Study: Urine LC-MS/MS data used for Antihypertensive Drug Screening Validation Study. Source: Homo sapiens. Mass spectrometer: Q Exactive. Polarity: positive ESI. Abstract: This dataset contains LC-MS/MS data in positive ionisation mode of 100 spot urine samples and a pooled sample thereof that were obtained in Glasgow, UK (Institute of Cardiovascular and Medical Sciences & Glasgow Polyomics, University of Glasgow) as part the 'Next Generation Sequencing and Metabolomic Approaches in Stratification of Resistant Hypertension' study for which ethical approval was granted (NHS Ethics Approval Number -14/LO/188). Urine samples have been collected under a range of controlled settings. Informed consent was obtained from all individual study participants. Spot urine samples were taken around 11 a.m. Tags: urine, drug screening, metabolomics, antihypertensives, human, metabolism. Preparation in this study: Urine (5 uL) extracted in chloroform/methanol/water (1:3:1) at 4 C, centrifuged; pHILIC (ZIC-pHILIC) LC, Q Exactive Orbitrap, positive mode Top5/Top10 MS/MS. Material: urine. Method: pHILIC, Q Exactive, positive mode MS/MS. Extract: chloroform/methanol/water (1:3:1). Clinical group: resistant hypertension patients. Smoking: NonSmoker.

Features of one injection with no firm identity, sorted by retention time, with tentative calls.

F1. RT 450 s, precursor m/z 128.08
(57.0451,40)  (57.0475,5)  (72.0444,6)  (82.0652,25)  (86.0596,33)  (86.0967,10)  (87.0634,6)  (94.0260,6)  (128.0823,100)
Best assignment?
Low-mass fragments fit 86.0596 C4H8NO+, 82.0652 C5H8N+, 72.0444 C3H6NO+.

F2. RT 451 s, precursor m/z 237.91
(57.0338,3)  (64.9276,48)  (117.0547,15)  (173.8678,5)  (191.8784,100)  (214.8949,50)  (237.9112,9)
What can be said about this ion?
Likely inorganic or metal-containing ion.

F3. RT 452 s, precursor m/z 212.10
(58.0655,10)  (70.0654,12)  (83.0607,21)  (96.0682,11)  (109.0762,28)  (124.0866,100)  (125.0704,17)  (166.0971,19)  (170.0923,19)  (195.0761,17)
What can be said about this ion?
Low-mass fragments fit 170.0923 C7H12N3O2+, 83.0607 C4H7N2+, 70.0654 C4H8N+, 58.0655 C3H8N+.

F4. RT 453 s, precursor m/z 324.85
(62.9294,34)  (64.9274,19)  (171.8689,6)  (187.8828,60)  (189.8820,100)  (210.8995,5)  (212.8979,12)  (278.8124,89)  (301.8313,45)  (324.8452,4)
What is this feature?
Likely inorganic or metal-containing ion.

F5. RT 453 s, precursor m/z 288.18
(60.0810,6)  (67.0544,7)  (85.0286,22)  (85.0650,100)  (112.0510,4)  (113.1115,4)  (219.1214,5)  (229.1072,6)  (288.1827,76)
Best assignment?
Low-mass fragments fit 85.0650 C5H9O+, 85.0286 C4H5O2+, 67.0544 C5H7+, 60.0810 C3H10N+.

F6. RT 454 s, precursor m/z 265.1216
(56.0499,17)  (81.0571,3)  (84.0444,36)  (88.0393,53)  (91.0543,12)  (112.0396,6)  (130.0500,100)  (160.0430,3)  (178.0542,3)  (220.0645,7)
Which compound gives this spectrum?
Low-mass fragments fit 130.0500 C5H8NO3+, 91.0543 C7H7+, 88.0393 C3H6NO2+, 84.0444 C4H6NO+, 56.0499 C3H6N+.

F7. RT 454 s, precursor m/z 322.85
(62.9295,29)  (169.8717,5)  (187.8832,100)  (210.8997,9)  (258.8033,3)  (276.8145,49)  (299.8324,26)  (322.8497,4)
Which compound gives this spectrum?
Likely inorganic or metal-containing ion.

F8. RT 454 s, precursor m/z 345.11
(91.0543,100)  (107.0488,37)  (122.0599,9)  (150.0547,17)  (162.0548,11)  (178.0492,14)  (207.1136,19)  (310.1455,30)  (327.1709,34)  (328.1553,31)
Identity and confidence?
Reads as calcium adduct ion (CaC14H22N2O4Na+).

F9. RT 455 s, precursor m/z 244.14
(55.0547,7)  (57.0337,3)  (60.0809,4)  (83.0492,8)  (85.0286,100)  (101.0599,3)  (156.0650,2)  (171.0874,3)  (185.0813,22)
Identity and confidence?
Not annotated.

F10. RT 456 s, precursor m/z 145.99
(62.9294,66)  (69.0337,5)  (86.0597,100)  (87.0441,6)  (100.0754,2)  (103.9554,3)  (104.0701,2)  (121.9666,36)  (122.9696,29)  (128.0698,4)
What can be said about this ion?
Likely inorganic or metal-containing ion. This scan alone may not settle the call.

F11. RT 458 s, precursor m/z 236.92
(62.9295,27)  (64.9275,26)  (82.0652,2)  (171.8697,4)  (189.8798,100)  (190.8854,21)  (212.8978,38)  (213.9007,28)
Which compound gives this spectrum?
Likely inorganic or metal-containing ion.

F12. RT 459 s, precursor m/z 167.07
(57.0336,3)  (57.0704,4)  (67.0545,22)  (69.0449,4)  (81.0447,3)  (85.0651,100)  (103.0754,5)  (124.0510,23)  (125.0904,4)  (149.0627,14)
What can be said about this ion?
Low-mass fragments fit 85.0651 C5H9O+, 67.0545 C5H7+.

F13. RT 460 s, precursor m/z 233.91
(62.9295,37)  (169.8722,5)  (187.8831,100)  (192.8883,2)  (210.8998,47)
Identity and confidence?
Likely inorganic or metal-containing ion.

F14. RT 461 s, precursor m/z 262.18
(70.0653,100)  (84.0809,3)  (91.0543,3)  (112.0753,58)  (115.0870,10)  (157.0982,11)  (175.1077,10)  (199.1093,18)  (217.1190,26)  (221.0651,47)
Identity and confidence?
Low-mass fragments fit 112.0753 C6H10NO+, 70.0653 C4H8N+.

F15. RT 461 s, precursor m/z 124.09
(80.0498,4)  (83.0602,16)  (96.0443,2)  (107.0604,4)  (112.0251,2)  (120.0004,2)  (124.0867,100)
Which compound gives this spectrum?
Unassigned.
